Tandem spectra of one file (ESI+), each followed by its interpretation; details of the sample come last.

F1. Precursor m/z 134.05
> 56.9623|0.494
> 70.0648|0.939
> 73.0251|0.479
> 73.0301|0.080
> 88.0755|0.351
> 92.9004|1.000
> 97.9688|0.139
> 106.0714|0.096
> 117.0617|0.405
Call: Reads as inorganic or metal-containing ion. A better scan would help confirm this. Confidence 0.78. RT = 4.3 min

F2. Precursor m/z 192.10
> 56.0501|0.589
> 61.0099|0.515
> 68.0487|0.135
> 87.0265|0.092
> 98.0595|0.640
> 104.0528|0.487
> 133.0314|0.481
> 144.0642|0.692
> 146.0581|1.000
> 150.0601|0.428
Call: Reads as inorganic or metal-containing ion. A better scan would help confirm this. Confidence 0.78. RT = 4.3 min

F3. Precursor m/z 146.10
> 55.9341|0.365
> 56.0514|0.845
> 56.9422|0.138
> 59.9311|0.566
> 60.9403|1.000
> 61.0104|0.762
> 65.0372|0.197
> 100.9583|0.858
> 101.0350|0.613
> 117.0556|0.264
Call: Reads as inorganic or metal-containing ion. A better scan would help confirm this. Confidence 0.78. RT = 4.3 min

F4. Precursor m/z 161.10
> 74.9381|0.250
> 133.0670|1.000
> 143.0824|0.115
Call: Reads as inorganic or metal-containing ion. A better scan would help confirm this. Confidence 0.78. RT = 4.3 min

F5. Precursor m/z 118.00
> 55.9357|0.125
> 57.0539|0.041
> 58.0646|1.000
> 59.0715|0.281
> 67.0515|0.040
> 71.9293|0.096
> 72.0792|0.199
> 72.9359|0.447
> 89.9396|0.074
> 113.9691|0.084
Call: Reads as inorganic or metal-containing ion. Confidence 0.80. RT = 4.3 min

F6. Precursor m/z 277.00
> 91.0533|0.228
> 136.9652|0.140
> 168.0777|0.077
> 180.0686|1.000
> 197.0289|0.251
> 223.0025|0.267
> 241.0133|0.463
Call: Reads as inorganic or metal-containing ion. A better scan would help confirm this. Confidence 0.78. RT = 4.3 min

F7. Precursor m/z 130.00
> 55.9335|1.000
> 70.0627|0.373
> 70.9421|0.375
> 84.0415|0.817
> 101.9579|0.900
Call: Reads as inorganic or metal-containing ion. Confidence 0.80. RT = 4.3 min

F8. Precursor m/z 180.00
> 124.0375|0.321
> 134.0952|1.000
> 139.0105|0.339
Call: Reads as inorganic or metal-containing ion. A better scan would help confirm this. Confidence 0.78. RT = 4.3 min

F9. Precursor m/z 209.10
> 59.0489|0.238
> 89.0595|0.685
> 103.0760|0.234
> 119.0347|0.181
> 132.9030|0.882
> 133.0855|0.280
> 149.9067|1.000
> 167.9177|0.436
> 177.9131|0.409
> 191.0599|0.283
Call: Reads as inorganic or metal-containing ion. A better scan would help confirm this. Confidence 0.78. RT = 4.4 min

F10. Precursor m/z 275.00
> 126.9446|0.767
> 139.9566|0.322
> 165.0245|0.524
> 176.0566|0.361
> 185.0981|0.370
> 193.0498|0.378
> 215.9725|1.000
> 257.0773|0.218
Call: Reads as inorganic or metal-containing ion. A better scan would help confirm this. Confidence 0.78. RT = 4.4 min

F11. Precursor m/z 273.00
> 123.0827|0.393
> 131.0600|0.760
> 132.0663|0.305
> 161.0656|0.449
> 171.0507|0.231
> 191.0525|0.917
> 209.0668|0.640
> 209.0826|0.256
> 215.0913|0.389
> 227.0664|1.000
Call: Reads as inorganic or metal-containing ion. A better scan would help confirm this. Confidence 0.78. RT = 4.4 min

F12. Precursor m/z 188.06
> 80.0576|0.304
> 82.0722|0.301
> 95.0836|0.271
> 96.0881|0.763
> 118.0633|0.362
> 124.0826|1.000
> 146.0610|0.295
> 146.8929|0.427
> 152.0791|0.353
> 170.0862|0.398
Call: Reads as inorganic or metal-containing ion. A better scan would help confirm this. Confidence 0.78. RT = 4.4 min

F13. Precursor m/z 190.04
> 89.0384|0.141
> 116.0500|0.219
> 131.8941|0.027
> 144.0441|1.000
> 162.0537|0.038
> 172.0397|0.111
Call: Reads as inorganic or metal-containing ion. A better scan would help confirm this. Confidence 0.78. RT = 4.4 min

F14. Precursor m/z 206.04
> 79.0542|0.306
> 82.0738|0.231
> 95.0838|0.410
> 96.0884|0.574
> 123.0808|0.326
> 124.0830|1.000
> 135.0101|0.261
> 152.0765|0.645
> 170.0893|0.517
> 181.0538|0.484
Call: Reads as inorganic or metal-containing ion. A better scan would help confirm this. Confidence 0.78. The spectrum may be mixed. RT = 4.4 min

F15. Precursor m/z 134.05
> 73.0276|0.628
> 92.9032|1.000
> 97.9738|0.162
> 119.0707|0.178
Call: Reads as inorganic or metal-containing ion. A better scan would help confirm this. Confidence 0.78. RT = 4.4 min

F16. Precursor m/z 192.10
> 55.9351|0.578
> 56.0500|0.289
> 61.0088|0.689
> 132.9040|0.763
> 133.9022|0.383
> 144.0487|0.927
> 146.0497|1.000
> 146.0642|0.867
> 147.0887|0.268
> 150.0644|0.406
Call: Reads as inorganic or metal-containing ion. A better scan would help confirm this. Confidence 0.78. RT = 4.4 min

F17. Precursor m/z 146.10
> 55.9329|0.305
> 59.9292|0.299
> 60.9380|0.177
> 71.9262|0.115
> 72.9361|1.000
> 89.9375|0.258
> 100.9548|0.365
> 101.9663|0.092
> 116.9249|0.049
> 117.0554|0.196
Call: Reads as inorganic or metal-containing ion. Confidence 0.80. RT = 4.4 min

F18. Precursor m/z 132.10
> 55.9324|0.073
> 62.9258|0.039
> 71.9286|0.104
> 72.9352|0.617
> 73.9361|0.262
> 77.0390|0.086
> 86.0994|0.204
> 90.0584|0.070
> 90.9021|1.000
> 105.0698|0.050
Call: Unknown. RT = 4.4 min

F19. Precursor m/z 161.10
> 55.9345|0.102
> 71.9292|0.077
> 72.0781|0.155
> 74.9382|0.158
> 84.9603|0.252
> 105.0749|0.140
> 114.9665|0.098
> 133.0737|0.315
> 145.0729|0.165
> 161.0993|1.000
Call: Reads as inorganic or metal-containing ion. A better scan would help confirm this. Confidence 0.78. RT = 4.4 min

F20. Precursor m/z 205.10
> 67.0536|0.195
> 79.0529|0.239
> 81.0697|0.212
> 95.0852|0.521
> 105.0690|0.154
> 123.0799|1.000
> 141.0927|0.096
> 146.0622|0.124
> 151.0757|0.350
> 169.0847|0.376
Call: Reads as inorganic or metal-containing ion. A better scan would help confirm this. Confidence 0.78. RT = 4.4 min

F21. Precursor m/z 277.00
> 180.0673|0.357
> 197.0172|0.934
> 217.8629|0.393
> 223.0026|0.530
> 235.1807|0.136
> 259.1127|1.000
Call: Reads as inorganic or metal-containing ion. A better scan would help confirm this. Confidence 0.78. RT = 4.4 min

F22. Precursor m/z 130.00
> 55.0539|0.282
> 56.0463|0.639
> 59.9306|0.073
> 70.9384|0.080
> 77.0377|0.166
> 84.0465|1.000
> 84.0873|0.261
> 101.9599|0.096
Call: Reads as inorganic or metal-containing ion. A better scan would help confirm this. Confidence 0.78. RT = 4.4 min

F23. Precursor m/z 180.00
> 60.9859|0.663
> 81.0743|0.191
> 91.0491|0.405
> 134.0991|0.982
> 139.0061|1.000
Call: Reads as inorganic or metal-containing ion. A better scan would help confirm this. Confidence 0.78. RT = 4.4 min

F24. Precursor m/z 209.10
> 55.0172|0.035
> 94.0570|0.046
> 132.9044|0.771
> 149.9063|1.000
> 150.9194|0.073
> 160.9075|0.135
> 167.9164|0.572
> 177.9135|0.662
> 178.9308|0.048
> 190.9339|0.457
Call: Reads as inorganic or metal-containing ion. Confidence 0.80. RT = 4.4 min

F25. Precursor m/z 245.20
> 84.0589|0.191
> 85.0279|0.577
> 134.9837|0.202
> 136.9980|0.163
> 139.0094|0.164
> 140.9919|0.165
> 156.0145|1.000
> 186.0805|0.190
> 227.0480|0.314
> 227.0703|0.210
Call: Reads as inorganic or metal-containing ion. A better scan would help confirm this. Confidence 0.78. RT = 4.4 min

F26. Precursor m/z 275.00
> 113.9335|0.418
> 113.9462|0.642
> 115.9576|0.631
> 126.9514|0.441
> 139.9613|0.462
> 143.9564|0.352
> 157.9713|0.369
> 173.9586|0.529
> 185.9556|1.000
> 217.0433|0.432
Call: Reads as inorganic or metal-containing ion. A better scan would help confirm this. Confidence 0.78. RT = 4.4 min

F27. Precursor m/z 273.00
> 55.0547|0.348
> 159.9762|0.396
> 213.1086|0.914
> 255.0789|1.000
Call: Reads as inorganic or metal-containing ion. A better scan would help confirm this. Confidence 0.78. RT = 4.4 min

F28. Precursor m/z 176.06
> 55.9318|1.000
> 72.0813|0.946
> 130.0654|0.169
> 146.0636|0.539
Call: Reads as inorganic or metal-containing ion. A better scan would help confirm this. Confidence 0.78. RT = 4.4 min

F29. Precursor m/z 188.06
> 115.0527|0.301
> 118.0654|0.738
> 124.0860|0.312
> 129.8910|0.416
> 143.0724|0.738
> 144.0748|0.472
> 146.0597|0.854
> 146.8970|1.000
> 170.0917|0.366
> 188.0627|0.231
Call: Reads as inorganic or metal-containing ion. A better scan would help confirm this. Confidence 0.78. RT = 4.4 min

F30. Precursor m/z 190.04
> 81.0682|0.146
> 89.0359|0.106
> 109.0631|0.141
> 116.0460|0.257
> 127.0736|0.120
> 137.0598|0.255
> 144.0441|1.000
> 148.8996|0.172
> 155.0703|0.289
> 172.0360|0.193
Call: Reads as inorganic or metal-containing ion. A better scan would help confirm this. Confidence 0.78. RT = 4.4 min

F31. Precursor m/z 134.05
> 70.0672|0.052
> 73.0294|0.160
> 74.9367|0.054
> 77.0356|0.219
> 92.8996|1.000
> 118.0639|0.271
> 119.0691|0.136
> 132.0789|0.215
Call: Reads as inorganic or metal-containing ion. A better scan would help confirm this. Confidence 0.78. RT = 4.4 min

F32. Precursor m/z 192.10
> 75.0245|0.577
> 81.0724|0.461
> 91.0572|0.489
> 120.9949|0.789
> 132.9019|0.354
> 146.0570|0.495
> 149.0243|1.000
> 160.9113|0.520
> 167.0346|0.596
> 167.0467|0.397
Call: Reads as inorganic or metal-containing ion. A better scan would help confirm this. Confidence 0.78. The spectrum may be mixed. RT = 4.4 min

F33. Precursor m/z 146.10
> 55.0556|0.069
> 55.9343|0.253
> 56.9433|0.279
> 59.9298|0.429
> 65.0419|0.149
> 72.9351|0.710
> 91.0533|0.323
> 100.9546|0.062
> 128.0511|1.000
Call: Reads as inorganic or metal-containing ion. Confidence 0.80. RT = 4.4 min

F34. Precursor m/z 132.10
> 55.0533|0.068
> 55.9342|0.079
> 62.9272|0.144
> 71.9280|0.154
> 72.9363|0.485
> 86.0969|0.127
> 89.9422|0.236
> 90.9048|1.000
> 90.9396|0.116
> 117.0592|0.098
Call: Not annotated. RT = 4.4 min

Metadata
Sample origin: Mus musculus
Mass spectrometer: ABI Sciex 5600 TripleTOF
Sample: material: serum; genotype: Ahr heterozygous (Ahr+/-); treatment: none (chow diet); chromatography: Reversed phase; ACQUITY UPLC BEH C18 (100 x 2.1mm,1.7um)
Title: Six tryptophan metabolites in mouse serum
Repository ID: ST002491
